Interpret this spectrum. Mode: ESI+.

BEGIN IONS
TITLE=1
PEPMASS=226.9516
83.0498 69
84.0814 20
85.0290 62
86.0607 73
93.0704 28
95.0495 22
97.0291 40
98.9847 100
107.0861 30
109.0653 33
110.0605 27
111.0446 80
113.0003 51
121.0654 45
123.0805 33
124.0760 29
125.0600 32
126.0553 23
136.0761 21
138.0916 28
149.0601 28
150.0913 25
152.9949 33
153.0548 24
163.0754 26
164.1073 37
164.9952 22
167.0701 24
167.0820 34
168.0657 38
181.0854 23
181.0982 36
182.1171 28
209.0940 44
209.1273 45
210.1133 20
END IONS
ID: Likely inorganic or metal-containing ion. This scan alone may not settle the call. Estimated probability 0.78. tR 36 s.

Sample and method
Source given for the study: environmental samples
Mass spectrometer: Q Exactive
Preparation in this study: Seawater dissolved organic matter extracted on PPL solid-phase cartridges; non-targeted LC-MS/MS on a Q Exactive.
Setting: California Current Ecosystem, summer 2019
Extract: PPL solid-phase extraction
Material: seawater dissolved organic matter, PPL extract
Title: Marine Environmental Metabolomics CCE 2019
